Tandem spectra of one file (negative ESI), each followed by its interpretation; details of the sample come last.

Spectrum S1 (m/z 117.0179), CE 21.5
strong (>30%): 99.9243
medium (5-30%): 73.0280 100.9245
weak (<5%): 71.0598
Likely inorganic or metal-containing ion. This scan alone may not settle the call. The spectrum may be mixed. It comes off at 25.5 min.

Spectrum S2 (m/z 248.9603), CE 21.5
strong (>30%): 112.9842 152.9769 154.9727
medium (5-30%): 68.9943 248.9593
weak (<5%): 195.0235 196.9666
Likely inorganic or metal-containing ion. It comes off at 25.5 min.

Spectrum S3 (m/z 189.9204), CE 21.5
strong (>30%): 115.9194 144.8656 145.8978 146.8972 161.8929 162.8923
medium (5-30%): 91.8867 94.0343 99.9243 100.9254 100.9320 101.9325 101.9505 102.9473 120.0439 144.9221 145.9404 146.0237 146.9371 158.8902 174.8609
Likely inorganic or metal-containing ion. It comes off at 25.5 min.

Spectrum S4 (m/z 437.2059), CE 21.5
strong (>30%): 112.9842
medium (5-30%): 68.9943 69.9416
Ion formula probably C23H30N2NaO5-. This ion alone may not settle the call. It comes off at 25.5 min.

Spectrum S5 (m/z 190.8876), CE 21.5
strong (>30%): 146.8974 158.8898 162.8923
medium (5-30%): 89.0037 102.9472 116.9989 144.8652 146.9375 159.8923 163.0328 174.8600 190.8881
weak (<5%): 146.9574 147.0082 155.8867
Likely inorganic or metal-containing ion. The spectrum may be mixed. It comes off at 25.5 min.

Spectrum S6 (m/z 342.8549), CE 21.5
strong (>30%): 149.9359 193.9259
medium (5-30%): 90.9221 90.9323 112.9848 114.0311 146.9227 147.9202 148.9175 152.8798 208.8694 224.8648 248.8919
Likely inorganic or metal-containing ion. It comes off at 25.5 min.

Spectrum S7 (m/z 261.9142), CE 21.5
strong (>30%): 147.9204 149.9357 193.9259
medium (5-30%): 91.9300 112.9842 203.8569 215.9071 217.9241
Likely inorganic or metal-containing ion. It comes off at 25.5 min.

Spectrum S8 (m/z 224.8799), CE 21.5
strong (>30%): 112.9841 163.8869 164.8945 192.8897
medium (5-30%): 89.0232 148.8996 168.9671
Likely inorganic or metal-containing ion. It comes off at 25.5 min.

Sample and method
Organism: Solanum lycopersicum
Mass spectrometer: Thermo Q Exactive Plus Orbitrap
Method: C30 reversed phase, negative mode
Material: roots
Extract: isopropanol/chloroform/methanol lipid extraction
Treatment: control (no waterlogging)
Strain: Moneymaker
Sample: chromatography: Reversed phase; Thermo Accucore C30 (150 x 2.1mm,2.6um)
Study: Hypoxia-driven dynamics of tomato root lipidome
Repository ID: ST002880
